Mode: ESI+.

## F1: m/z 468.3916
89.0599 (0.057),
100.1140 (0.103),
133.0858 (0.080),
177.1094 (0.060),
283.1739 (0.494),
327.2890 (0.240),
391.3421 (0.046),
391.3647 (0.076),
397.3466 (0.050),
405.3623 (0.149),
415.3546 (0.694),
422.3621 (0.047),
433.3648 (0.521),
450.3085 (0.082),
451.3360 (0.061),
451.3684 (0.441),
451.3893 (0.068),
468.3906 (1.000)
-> Ion formula C24H54NO7+; adduct and structure open. A better scan would help confirm this. Retention time: 2.0 min.

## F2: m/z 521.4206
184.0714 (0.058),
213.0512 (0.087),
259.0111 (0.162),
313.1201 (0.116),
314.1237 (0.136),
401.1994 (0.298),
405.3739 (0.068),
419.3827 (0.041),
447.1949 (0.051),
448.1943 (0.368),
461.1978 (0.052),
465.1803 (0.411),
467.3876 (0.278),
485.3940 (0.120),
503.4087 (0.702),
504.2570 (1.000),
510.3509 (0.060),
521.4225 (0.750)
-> Tentative composition C32H57O5+. Retention time: 1.9 min.

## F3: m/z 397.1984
91.0558 (0.029),
111.0541 (0.024),
113.0660 (0.036),
119.0862 (0.539) [C9H11+],
133.0632 (0.034),
135.0838 (0.056),
145.1057 (0.018),
173.0983 (0.020),
196.1202 (0.021),
197.1286 (0.016),
199.1125 (0.053) [C14H15O+],
263.1278 (0.110) [C15H19O4+],
295.2070 (0.019),
296.1967 (0.023),
296.2044 (0.062),
337.2152 (0.021),
356.2121 (0.032),
397.2017 (1.000) [C24H29O5+ (precursor)]
-> Tentative composition C24H29O5+. Estimated probability 0.66. Retention time: 2.1 min.
Possible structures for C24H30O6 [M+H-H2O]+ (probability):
- Dimethyldibenzylidene sorbitol, Cc1ccc(C2OC3COC(c4ccc(C)c(C)c4)OC3C(C(O)CO)O2)cc1C 0.17
- not listed 0.83

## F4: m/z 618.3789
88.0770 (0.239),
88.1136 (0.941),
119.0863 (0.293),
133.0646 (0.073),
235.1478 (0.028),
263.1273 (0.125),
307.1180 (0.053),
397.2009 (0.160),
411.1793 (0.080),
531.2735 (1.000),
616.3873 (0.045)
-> Small ions: 119.0863 C9H11+, 88.0770 C4H10NO+. Retention time: 2.0 min.

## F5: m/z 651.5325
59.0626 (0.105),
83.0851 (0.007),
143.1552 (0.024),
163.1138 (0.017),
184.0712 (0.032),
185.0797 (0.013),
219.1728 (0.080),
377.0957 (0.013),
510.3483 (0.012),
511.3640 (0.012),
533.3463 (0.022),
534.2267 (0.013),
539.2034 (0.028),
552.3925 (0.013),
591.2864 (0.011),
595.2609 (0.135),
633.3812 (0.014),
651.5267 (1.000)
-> Small ions: 143.1552 C8H19N2+, 83.0851 C6H11+. Retention time: 2.0 min.

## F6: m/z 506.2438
147.0204 (0.099) [C5H8O3P+],
175.0157 (0.025),
223.0514 (0.027),
241.0621 (0.024),
271.2058 (0.024),
279.1149 (0.036),
321.0283 (0.376) [C11H15O7P2+],
335.1775 (0.063),
377.0910 (1.000) [C15H23O7P2+],
433.1535 (0.755) [C19H31O7P2+ (C4H11N lost)],
489.2161 (0.869) [C23H39O7P2+ (NH3 lost)],
506.2421 (0.248) [C23H42NO7P2+ (precursor)]
-> C23H42NO7P2+; most likely C23H38O7P2 as [M+NH4]+. No structure assigned. Estimated probability 0.81. Retention time: 2.0 min.
Possible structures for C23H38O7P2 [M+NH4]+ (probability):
- CC(C)(C)c1cc(C(C)(C)C)c(OP2OCC3(CO2)COP(=O)(O)OC3)c(C(C)(C)C)c1 (in silico) 0.18
- not listed 0.82

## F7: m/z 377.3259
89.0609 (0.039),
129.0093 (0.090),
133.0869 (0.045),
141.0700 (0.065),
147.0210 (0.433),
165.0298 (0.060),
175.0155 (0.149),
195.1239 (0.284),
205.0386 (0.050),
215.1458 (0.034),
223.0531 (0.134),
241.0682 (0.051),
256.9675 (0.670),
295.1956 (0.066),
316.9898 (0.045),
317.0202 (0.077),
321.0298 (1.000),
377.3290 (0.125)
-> Tentative composition C21H45O5+. Retention time: 2.1 min.

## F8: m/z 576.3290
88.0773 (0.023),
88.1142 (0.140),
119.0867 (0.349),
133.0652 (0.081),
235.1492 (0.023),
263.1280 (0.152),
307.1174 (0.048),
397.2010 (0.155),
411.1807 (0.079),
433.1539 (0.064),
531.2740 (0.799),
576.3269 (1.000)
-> Precursor loses C2H7N to 531.2740. Small ions: 119.0867 C9H11+. Retention time: 2.1 min.

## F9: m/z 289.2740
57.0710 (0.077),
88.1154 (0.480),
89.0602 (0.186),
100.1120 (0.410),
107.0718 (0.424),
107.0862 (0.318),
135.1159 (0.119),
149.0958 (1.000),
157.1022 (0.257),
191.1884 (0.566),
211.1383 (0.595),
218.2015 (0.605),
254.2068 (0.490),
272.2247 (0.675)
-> Tentative composition C17H37O3+. A better scan would help confirm this. Retention time: 2.3 min.

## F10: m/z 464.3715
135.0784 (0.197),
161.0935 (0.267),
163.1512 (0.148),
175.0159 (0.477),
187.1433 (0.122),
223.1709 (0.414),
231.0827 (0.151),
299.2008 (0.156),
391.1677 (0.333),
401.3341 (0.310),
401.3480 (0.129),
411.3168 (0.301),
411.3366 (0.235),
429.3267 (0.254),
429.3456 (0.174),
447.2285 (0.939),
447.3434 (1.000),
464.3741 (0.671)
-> Ion formula C28H50NO4+; adduct and structure open. A better scan would help confirm this. Retention time: 2.0 min.

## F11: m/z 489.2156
147.0216 (0.152) [C5H8O3P+],
175.0170 (0.040),
241.0621 (0.030),
321.0292 (0.426) [C11H15O7P2+],
377.0916 (1.000) [C15H23O7P2+],
433.1530 (0.750) [C19H31O7P2+ (C4H8 lost)],
489.2148 (0.721) [C23H39O7P2+ (precursor)]
-> Tentative composition C23H39O7P2+. Another ion of the same compound would help confirm this. Estimated probability 0.77. Retention time: 2.1 min.

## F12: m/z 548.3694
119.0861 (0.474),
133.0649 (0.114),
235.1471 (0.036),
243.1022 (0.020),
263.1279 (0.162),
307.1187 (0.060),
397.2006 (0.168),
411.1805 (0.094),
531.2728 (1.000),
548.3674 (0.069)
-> Ion formula C28H55NO7P+; adduct and structure open. Some main peaks are unassigned, so the spectrum may be mixed. Retention time: 2.0 min.

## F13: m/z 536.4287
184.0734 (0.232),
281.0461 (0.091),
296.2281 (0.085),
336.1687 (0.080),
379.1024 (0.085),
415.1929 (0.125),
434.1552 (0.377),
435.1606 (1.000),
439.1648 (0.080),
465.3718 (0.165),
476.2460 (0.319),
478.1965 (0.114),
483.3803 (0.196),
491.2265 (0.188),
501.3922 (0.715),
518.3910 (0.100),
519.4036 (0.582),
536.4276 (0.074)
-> Precursor loses NH3 to 519.4036, H2O + NH3 to 501.3922. Retention time: 2.0 min.

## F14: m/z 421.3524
88.1103 (0.062),
133.0889 (0.208),
143.1615 (0.060),
151.0958 (0.061) [C6H15O4+],
177.1128 (0.022),
198.9580 (0.047),
239.1504 (1.000) [C10H23O6+],
257.0024 (0.147),
300.9786 (0.115),
314.0060 (0.059),
320.1992 (0.328),
326.0415 (0.060),
338.1814 (0.122),
338.2112 (0.092),
360.9824 (0.095),
361.0776 (0.063),
361.1836 (0.095)
-> Tentative composition C23H49O6+. Estimated probability 0.56. Retention time: 2.1 min.
Possible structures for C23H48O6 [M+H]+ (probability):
- 2-[2-[2-[2-(2-tridecoxyethoxy)ethoxy]ethoxy]ethoxy]ethanol, CCCCCCCCCCCCCOCCOCCOCCOCCOCCO 0.13
- CCCCCCCCCC(CCC)OCCOCCOCCOCCOCCO 0.10
- not listed 0.77

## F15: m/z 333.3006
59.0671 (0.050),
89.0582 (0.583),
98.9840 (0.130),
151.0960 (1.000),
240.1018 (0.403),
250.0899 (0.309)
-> Ion formula C19H41O4+; adduct and structure open. A better scan would help confirm this. Retention time: 2.2 min.

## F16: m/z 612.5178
100.1114 (0.026),
147.1159 (0.020),
165.1244 (0.023),
183.1349 (0.022),
279.2332 (0.042) [C18H31O2+],
349.3412 (0.033),
391.3588 (0.040),
405.3680 (0.062),
435.3484 (0.043),
447.3450 (0.021),
511.3491 (0.032),
541.4619 (0.037),
559.4733 (0.207) [C36H63O4+ (2 H2O + NH3 lost)],
577.4796 (1.000) [C36H65O5+ (H2O + NH3 lost)],
595.4904 (0.258) [C36H67O6+ (NH3 lost)],
612.5143 (0.196) [C36H70NO6+ (precursor)]
-> C36H70NO6+; most likely C36H66O6 as [M+NH4]+. No structure assigned. Estimated probability 0.83. Retention time: 2.0 min.

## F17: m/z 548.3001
119.0861 (0.649) [C9H11+],
133.0654 (0.205) [C9H9O+],
135.0810 (0.034),
235.1485 (0.061) [C18H19+],
237.1640 (0.025),
243.1022 (0.041) [C15H15O3+],
261.1122 (0.024),
263.1284 (0.300) [C15H19O4+],
279.1235 (0.021),
307.1183 (0.110) [C16H19O6+],
397.2018 (0.285) [C24H29O5+],
411.1809 (0.171) [C24H27O6+],
531.2731 (1.000) [C33H39O6+ (NH3 lost)],
548.2994 (0.288) [C33H42NO6+ (precursor)]
-> C33H42NO6+; most likely C33H38O6 as [M+NH4]+. No structure assigned. Estimated probability 0.90. Retention time: 2.2 min.

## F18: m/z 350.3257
89.0608 (0.238),
133.0866 (0.080),
151.0965 (1.000) [C6H15O4+],
333.2988 (0.356) [C19H41O4+ (NH3 lost)],
350.3264 (0.375) [C19H44NO4+ (precursor)]
-> Tentatively 2-[2-(2-tridecoxyethoxy)ethoxy]ethanol, CCCCCCCCCCCCCOCCOCCOCCO or a related isomer (C19H40O4, [M+NH4]+). Likely class: Organooxygen compounds. Estimated probability 0.51. Retention time: 2.2 min.
Possible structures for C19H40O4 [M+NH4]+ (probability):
- 2-[2-(2-tridecoxyethoxy)ethoxy]ethanol, CCCCCCCCCCCCCOCCOCCOCCO 0.51
- not listed 0.49

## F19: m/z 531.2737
117.0704 (0.013),
119.0863 (0.635) [C9H11+],
133.0653 (0.130) [C9H9O+],
235.1480 (0.042) [C18H19+],
237.1636 (0.016),
243.1018 (0.024),
261.1155 (0.013),
263.1284 (0.068) [C15H19O4+],
307.1194 (0.054) [C16H19O6+],
397.2006 (0.111) [C24H29O5+],
411.1801 (0.105) [C24H27O6+],
531.2730 (1.000) [C33H39O6+ (precursor)]
-> Tentative composition C33H39O6+. Another ion of the same compound would help confirm this. Estimated probability 0.85. Retention time: 2.1 min.

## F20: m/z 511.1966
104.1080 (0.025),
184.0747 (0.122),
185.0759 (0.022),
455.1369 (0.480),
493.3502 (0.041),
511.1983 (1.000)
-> Precursor loses C4H8 to 455.1369. Small ions: 104.1080 C5H14NO+. Retention time: 2.1 min.

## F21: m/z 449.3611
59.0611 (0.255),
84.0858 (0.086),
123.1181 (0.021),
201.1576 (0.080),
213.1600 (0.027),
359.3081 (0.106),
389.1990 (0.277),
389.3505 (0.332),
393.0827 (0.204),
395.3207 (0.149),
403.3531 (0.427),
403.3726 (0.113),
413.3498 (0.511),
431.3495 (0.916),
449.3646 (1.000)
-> Tentative composition C28H49O4+. Another ion of the same compound would help confirm this. Retention time: 2.0 min.

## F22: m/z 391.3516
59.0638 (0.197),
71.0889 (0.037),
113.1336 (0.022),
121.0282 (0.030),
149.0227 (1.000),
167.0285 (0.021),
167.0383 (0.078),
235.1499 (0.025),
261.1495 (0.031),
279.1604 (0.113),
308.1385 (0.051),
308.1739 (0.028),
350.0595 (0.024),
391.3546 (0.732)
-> Tentative composition C21H47N2O4+. Another ion of the same compound would help confirm this. Retention time: 2.2 min.

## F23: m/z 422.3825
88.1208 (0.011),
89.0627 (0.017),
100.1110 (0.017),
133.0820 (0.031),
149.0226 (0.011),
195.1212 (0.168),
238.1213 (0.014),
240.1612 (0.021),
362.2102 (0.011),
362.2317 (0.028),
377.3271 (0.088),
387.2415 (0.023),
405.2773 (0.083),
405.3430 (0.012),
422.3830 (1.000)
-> Tentative composition C23H52NO5+. A better scan would help confirm this. Retention time: 2.1 min.

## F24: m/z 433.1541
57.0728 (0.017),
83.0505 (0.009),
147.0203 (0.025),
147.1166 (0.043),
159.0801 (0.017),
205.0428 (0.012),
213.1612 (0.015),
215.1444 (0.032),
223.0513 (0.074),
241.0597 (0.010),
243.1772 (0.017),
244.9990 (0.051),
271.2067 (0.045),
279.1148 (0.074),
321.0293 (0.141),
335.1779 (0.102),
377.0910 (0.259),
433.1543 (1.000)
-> Tentative formulas, best first: C24H27NaO4P+ (score 0.09, explains 91%). Precursor loses C4H8 to 377.0910, H3PO4 to 335.1779. Small ions: 147.1166 C11H15+. Retention time: 2.0 min.

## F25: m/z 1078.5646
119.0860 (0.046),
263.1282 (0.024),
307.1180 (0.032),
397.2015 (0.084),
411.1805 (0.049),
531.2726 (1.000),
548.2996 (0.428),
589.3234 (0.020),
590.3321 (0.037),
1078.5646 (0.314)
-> Tentative composition C66H80NO12+. Another ion of the same compound would help confirm this. Some main peaks are unassigned, so the spectrum may be mixed. Retention time: 2.1 min.

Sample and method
Organism: Homo sapiens
Clinical group: healthy control
Method: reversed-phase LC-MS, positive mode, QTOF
Treatment: peak exercise
Material: plasma
Study: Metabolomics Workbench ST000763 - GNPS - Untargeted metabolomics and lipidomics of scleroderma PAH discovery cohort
